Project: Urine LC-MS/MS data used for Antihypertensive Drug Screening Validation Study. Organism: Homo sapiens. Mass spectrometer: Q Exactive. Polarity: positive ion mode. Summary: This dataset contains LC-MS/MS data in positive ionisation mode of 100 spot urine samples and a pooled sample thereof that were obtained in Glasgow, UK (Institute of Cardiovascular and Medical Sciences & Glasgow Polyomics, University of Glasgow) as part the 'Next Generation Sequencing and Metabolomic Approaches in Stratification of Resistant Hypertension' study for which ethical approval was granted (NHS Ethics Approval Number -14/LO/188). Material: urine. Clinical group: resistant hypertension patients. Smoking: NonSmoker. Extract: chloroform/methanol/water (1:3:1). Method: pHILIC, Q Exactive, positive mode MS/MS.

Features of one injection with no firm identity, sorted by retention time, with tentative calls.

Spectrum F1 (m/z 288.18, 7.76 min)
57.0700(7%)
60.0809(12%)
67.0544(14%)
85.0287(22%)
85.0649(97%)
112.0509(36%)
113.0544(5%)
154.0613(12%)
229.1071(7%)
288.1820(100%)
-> Low-mass fragments fit 112.0509 C4H6N3O+, 85.0649 C5H9O+, 85.0287 C4H5O2+, 67.0544 C5H7+, 60.0809 C3H10N+, 57.0700 C4H9+. Often a marker: 85.0287 (the acylcarnitine marker); isomers are possible. No confident formula. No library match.

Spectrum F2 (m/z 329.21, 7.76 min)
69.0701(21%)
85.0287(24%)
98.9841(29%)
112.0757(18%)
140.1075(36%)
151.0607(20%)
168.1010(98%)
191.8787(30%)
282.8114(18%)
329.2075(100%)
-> Low-mass fragments fit 140.1075 C8H14NO+, 112.0757 C6H10NO+, 85.0287 C4H5O2+, 69.0701 C5H9+. No confident formula. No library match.

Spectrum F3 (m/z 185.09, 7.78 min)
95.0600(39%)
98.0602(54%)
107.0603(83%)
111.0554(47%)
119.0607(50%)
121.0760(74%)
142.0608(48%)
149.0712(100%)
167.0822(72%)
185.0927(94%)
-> Low-mass fragments fit 142.0608 C5H8N3O2+, 111.0554 C5H7N2O+, 107.0603 C6H7N2+, 95.0600 C5H7N2+. No confident formula. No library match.

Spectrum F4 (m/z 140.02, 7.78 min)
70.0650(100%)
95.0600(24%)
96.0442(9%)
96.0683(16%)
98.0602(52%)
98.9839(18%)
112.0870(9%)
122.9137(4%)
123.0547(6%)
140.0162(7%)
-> No confident formula. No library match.

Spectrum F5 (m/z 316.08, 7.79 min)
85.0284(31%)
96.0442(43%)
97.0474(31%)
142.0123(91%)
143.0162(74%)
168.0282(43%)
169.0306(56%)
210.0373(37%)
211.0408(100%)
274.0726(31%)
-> Low-mass fragments fit 96.0442 C5H6NO+, 85.0284 C4H5O2+. No confident formula. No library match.

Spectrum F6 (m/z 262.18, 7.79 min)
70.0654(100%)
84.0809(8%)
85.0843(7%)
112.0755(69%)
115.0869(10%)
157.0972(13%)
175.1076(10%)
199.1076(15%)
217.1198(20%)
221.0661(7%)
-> Low-mass fragments fit 112.0755 C6H10NO+, 84.0809 C5H10N+, 70.0654 C4H8N+. Often a marker: 70.0654 (proline immonium); isomers are possible. No confident formula. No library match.

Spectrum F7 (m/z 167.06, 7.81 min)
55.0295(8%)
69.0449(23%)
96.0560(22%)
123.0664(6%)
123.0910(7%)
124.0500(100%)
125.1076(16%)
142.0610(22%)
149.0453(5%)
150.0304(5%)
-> No confident formula. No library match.

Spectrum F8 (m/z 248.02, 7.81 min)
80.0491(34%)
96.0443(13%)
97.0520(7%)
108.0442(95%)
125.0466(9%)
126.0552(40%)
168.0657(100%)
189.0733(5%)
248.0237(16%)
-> Low-mass fragments fit 108.0442 C6H6NO+, 80.0491 C5H6N+. No confident formula. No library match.

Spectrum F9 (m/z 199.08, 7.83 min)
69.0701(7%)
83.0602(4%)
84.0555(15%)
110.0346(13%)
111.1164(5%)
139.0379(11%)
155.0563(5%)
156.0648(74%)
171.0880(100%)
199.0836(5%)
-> Low-mass fragments fit 84.0555 C3H6N3+, 69.0701 C5H9+. No confident formula. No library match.

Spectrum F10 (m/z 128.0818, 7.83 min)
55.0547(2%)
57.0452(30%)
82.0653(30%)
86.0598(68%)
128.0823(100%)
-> Low-mass fragments fit 86.0598 C4H8NO+, 82.0653 C5H8N+, 57.0452 C2H5N2+. No confident formula. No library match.

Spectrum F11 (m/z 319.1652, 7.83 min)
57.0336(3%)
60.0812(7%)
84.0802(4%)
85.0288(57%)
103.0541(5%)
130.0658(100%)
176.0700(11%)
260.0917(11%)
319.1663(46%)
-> Low-mass fragments fit 103.0541 C8H7+, 85.0288 C4H5O2+, 60.0812 C3H10N+. Often a marker: 85.0288 (the acylcarnitine marker); isomers are possible. No confident formula. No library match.

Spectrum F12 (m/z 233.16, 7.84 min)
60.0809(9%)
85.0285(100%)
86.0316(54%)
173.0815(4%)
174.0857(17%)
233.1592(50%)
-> Low-mass fragments fit 60.0809 C3H10N+. No confident formula. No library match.

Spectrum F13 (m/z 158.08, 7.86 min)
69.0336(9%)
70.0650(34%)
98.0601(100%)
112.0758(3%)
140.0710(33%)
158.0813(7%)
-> Low-mass fragments fit 140.0710 C7H10NO2+, 98.0601 C5H8NO+, 70.0650 C4H8N+, 69.0336 C4H5O+. Often a marker: 70.0650 (proline immonium); isomers are possible. No confident formula. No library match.

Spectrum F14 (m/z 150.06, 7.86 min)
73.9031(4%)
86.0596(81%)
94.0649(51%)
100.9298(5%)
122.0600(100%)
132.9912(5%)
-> No confident formula. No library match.

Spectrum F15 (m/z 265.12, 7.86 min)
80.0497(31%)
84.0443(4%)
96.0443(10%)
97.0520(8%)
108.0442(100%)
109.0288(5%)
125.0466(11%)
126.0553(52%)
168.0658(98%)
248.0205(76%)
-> Low-mass fragments fit 168.0658 C8H10NO3+, 126.0553 C6H8NO2+, 108.0442 C6H6NO+, 96.0443 C5H6NO+, 80.0497 C5H6N+. No confident formula. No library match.

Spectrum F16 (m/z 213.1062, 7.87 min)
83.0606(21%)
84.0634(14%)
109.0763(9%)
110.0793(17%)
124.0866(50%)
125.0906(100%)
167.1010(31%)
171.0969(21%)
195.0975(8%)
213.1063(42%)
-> Ion formula C9H14N3O3+; adduct and structure open. The selected precursor is its M+1 isotope peak.

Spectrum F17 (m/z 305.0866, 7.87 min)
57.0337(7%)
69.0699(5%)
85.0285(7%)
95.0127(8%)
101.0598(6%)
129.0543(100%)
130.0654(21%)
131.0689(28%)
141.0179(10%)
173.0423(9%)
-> Low-mass fragments fit 129.0543 C6H9O3+, 101.0598 C5H9O2+, 95.0127 C5H3O2+, 85.0285 C4H5O2+, 57.0337 C3H5O+. No confident formula. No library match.

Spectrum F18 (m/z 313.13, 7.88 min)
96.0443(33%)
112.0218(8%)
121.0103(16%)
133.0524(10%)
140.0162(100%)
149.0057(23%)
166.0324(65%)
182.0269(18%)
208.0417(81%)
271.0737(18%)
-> Low-mass fragments fit 96.0443 C5H6NO+. No confident formula. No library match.

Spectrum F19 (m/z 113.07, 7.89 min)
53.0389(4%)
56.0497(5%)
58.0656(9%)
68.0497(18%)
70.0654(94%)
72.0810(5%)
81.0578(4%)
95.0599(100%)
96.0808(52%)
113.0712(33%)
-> Low-mass fragments fit 95.0599 C5H7N2+, 70.0654 C4H8N+, 68.0497 C4H6N+, 58.0656 C3H8N+. Often a marker: 70.0654 (proline immonium); isomers are possible. No confident formula. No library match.

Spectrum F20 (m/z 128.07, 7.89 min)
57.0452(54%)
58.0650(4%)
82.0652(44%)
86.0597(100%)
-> Low-mass fragments fit 86.0597 C4H8NO+, 82.0652 C5H8N+, 57.0452 C2H5N2+. No confident formula. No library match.

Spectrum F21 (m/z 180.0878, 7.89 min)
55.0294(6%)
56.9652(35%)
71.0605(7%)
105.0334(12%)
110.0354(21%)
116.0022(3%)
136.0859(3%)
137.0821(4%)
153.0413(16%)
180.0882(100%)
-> Low-mass fragments fit 137.0821 C6H9N4+, 71.0605 C3H7N2+, 55.0294 C2H3N2+. No confident formula. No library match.

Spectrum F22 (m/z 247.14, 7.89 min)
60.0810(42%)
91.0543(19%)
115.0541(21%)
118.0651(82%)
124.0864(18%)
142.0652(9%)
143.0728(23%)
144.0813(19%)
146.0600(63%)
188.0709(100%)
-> Low-mass fragments fit 124.0864 C6H10N3+, 91.0543 C7H7+, 60.0810 C3H10N+. Often a marker: 91.0543 (benzyl or tropylium); isomers are possible. No confident formula. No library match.

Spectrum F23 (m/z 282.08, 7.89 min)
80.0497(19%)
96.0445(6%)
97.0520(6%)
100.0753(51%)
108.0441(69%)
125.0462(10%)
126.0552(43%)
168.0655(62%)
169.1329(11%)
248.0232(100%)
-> Low-mass fragments fit 168.0655 C8H10NO3+, 126.0552 C6H8NO2+, 108.0441 C6H6NO+, 100.0753 C5H10NO+, 96.0445 C5H6NO+, 80.0497 C5H6N+. No confident formula. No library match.

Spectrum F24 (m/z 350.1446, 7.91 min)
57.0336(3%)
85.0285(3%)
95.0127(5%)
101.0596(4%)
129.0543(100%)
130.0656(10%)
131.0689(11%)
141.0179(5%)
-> Low-mass fragments fit 130.0656 C9H8N+, 129.0543 C6H9O3+. No confident formula. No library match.

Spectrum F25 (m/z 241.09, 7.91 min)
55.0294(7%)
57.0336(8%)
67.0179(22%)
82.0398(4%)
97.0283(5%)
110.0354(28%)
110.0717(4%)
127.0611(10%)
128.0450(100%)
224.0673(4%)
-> Tentative composition C11H14NO5+. The selected precursor is its M+1 isotope peak.

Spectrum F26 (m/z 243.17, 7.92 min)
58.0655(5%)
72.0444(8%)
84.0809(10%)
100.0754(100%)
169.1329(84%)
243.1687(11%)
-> Low-mass fragments fit 100.0754 C5H10NO+, 84.0809 C5H10N+, 72.0444 C3H6NO+, 58.0655 C3H8N+. No confident formula. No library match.

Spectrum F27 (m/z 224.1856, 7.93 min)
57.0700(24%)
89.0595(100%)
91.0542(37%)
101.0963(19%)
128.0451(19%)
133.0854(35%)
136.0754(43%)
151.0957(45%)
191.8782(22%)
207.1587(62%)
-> No confident formula. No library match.

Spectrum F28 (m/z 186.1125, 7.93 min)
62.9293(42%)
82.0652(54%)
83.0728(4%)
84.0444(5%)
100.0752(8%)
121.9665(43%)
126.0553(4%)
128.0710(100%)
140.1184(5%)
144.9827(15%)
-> Low-mass fragments fit 128.0710 C6H10NO2+, 82.0652 C5H8N+. No confident formula. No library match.

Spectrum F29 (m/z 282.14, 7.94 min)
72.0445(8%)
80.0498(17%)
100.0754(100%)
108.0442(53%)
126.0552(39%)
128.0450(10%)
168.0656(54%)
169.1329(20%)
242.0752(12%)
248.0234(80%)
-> Low-mass fragments fit 80.0498 C5H6N+, 72.0445 C3H6NO+. No confident formula. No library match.

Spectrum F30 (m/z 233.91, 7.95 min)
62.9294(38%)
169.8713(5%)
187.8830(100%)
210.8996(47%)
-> Reads as inorganic or metal-containing ion. (p = 0.80)

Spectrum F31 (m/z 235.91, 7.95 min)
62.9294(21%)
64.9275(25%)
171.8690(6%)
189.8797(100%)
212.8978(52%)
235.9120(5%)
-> Reads as inorganic or metal-containing ion. (p = 0.80)

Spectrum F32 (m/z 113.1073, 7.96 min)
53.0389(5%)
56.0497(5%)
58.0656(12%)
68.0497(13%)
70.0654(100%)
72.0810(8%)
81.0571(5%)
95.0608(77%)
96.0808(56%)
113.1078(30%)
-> Low-mass fragments fit 96.0808 C6H10N+, 72.0810 C4H10N+, 70.0654 C4H8N+, 68.0497 C4H6N+, 58.0656 C3H8N+, 56.0497 C3H6N+. Often a marker: 70.0654 (proline immonium); isomers are possible. No confident formula. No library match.

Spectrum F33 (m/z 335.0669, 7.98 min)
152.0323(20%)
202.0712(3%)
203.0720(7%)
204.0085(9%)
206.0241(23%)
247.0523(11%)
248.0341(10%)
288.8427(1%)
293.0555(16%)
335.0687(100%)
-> No confident formula. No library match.

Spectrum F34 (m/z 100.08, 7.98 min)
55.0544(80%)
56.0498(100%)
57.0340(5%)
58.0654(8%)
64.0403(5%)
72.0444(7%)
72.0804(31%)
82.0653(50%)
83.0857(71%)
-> No confident formula. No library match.
